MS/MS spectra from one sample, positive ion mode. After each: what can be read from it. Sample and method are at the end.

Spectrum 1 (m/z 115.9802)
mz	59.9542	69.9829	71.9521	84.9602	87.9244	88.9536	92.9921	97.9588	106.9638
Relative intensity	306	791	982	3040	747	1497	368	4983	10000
Reads as inorganic or metal-containing ion. Estimated probability 0.80. It comes off at 1486 s.

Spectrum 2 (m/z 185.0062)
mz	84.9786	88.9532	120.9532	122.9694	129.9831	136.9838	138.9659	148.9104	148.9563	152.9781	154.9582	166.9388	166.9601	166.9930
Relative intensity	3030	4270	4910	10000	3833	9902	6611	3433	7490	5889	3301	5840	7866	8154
Reads as inorganic or metal-containing ion. Estimated probability 0.80. It comes off at 1498 s.

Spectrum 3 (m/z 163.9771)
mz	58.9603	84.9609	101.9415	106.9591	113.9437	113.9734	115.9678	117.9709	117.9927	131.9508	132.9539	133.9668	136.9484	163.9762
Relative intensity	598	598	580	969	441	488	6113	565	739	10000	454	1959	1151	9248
Reads as inorganic or metal-containing ion. Estimated probability 0.80. It comes off at 1464 s.

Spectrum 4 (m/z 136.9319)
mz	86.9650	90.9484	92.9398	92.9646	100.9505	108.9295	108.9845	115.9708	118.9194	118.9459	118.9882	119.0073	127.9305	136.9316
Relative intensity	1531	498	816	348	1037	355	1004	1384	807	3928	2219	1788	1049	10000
Reads as inorganic or metal-containing ion. Estimated probability 0.65. It comes off at 1452 s.

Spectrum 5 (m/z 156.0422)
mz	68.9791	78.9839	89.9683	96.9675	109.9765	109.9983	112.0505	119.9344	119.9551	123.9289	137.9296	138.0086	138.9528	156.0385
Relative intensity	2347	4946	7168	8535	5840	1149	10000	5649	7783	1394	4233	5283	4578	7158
Neutral losses: C3H9N to 96.9675. It comes off at 1466 s.

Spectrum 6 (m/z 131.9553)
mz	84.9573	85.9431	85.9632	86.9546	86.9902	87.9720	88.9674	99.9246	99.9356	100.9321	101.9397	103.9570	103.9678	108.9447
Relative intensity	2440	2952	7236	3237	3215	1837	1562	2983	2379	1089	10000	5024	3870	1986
Reads as inorganic or metal-containing ion. Estimated probability 0.65. It comes off at 1470 s.

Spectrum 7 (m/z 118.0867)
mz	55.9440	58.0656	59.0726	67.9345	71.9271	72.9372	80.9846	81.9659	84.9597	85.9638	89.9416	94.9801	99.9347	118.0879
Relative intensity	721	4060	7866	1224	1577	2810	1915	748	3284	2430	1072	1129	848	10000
Composition C5H12NO2+; not identified further. It comes off at 1487 s.

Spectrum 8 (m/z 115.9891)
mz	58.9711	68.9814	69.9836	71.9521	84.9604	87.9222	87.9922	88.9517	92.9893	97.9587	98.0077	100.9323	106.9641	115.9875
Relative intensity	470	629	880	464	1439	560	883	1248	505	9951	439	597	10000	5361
Reads as inorganic or metal-containing ion. Estimated probability 0.80. It comes off at 1465 s.

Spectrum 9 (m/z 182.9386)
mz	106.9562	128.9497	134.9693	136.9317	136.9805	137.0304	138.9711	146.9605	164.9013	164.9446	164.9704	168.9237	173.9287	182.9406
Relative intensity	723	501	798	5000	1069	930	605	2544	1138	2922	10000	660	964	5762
Reads as inorganic or metal-containing ion. Estimated probability 0.80. It comes off at 1459 s.

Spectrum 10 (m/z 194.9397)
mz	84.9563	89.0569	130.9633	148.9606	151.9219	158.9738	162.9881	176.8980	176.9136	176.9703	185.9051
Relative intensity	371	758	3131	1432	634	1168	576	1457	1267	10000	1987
Reads as inorganic or metal-containing ion. Estimated probability 0.65. It comes off at 1469 s.

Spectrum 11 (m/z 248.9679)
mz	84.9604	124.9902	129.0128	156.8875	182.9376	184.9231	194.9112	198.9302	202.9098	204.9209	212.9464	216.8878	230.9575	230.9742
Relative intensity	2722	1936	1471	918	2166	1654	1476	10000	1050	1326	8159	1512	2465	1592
Reads as inorganic or metal-containing ion. Estimated probability 0.80. It comes off at 1446 s.

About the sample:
Source: Mus musculus
Mass spectrometer: 6545 Q-TOF LC/MS
Study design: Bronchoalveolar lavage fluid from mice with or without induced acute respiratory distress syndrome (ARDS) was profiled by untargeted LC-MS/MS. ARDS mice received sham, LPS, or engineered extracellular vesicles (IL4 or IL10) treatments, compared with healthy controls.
Extract: chloroform-methanol-water (1:3:1)
Health: ARDS
Treatment: ARDS, LPS
Material: bronchoalveolar lavage fluid
Latitude and longitude as deposited: 40.00 N, 83.02 W
Title: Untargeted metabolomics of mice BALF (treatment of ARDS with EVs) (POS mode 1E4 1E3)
